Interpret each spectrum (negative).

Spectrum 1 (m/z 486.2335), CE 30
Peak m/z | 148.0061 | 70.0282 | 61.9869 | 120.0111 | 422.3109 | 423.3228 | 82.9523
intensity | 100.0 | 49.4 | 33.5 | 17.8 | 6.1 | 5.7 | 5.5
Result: Small ions: 70.0282 C3H4NO-. Ranked ion formulas (unconfirmed): C24H40NO5S2-, score 0.14. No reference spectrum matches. RT = 751 s

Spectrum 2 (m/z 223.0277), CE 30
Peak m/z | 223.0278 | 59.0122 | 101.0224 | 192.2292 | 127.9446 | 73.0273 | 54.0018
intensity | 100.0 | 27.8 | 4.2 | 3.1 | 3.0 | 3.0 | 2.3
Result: Small ions: 59.0122 C2H3O2-. Ranked ion formulas (unconfirmed): C8H7N4O2S-, score 0.44; C7H11O6S-, score 0.09. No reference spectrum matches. RT = 754 s

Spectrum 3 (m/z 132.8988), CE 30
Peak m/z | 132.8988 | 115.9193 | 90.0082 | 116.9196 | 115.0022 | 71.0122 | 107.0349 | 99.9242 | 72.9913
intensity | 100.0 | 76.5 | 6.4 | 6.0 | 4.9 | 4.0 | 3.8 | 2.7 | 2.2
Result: No formula scored well. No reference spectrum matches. RT = 756 s

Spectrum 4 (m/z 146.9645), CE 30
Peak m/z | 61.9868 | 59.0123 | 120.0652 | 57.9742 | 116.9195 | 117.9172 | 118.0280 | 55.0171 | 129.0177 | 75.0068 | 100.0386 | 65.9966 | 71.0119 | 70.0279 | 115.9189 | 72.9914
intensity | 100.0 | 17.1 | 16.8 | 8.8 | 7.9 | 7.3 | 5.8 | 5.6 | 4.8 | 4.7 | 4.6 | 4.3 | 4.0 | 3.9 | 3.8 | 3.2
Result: No formula scored well. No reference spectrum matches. The spectrum may be mixed. RT = 772 s

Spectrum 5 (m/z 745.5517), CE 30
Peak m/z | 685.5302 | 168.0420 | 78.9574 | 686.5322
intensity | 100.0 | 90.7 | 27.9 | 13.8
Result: Neutral losses: C2H4O2 to 685.5302. Ranked ion formulas (unconfirmed): C45H78O6P-, score 0.67. If right, neutral C45H79O6P, [M-H]-. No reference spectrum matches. RT = 745 s

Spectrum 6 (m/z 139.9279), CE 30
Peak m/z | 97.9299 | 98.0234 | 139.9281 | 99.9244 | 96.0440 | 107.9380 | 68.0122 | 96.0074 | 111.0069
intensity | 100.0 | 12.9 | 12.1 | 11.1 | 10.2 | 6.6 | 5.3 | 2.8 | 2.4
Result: No formula scored well. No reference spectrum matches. RT = 740 s

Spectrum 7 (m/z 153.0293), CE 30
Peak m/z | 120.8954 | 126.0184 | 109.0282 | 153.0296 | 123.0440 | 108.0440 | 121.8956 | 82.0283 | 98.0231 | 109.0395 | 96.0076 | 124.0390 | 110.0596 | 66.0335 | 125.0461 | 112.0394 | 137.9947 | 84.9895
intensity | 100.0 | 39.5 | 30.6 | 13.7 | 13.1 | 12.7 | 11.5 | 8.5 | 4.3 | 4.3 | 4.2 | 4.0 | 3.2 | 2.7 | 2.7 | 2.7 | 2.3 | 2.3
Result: Neutral losses: HCN to 126.0184. Small ions: 126.0184 C5H4NO3-. No formula scored well. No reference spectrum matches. The spectrum may be mixed. RT = 741 s

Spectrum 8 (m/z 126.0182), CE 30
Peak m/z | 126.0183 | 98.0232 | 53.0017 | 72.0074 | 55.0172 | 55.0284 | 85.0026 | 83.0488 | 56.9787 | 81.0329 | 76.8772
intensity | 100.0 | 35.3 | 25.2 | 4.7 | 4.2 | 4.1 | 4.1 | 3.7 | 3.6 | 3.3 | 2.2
annotation | C5H4NO3- precursor | C4H4NO2- (loss of CO) | C3HO- (loss of C2H3NO2) | C2H2NO2- (loss of C3H2O) | C3H3O- (loss of C2HNO2) | - | - | - | - | - | -
Result: Ion C5H4NO3-, likely [M-H]- of C5H5NO3; structure open. Confidence 0.78. The spectrum may be mixed. RT = 774 s

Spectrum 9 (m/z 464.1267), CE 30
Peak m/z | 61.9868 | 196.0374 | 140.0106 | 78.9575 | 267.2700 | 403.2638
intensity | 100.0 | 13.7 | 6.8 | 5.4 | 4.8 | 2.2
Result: Ranked ion formulas (unconfirmed): C25H23NO6P-, score 0.11. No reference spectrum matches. RT = 770 s

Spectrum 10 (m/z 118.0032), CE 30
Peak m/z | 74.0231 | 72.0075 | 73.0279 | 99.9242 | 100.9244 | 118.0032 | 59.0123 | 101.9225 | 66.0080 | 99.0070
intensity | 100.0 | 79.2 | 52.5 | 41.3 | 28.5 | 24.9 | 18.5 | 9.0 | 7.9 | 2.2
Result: No formula scored well. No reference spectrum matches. The spectrum may be mixed. RT = 765 s

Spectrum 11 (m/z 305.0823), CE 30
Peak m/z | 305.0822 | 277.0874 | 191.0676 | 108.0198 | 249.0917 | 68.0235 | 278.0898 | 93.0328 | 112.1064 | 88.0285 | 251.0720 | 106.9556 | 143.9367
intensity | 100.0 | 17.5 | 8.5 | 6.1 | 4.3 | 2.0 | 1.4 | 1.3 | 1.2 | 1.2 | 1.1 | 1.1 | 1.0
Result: Neutral losses: CO to 277.0874. Small ions: 68.0235 C2H2N3-. No formula scored well. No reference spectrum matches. RT = 747 s

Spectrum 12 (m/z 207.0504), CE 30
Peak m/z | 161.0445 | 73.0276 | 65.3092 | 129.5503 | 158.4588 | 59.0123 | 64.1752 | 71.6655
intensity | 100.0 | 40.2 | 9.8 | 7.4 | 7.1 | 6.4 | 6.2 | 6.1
annotation | C6H9O5- (loss of CH2O2) | C3H5O2- | - | - | - | C2H3O2- | - | -
Result: Ion formula C7H11O7-; adduct and structure open. Confidence 1.00. RT = 739 s

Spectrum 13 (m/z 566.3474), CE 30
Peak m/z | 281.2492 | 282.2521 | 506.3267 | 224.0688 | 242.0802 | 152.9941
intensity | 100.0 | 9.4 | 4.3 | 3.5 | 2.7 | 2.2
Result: Ion formula C27H53NO9P-; adduct and structure open. RT = 763 s

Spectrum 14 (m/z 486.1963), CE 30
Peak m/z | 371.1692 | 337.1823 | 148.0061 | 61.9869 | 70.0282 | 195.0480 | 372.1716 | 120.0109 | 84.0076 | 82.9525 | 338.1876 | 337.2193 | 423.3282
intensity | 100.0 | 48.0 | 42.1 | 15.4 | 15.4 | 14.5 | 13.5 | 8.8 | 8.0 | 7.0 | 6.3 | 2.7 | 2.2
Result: Small ions: 84.0076 C3H2NO2-, 70.0282 C3H4NO-. No formula scored well. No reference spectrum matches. RT = 764 s

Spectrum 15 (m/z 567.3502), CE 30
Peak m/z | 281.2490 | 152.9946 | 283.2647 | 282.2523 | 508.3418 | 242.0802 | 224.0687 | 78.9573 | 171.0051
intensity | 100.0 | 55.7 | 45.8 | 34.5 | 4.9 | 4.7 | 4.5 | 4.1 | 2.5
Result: Ion formula probably C27H53NO9P-. The selected precursor is its M+1 isotope peak. RT = 771 s

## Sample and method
Organism: Mus musculus
Mass spectrometer: Thermo Q Exactive Orbitrap
This injection: treatment: unilateral ischemia-reperfusion (UIR); material: kidney; method: negative mode; time: day 21 after surgery; strain: C57BL/6; chromatography: Reversed phase; ACQUITY UPLC® HSS T3 column
Data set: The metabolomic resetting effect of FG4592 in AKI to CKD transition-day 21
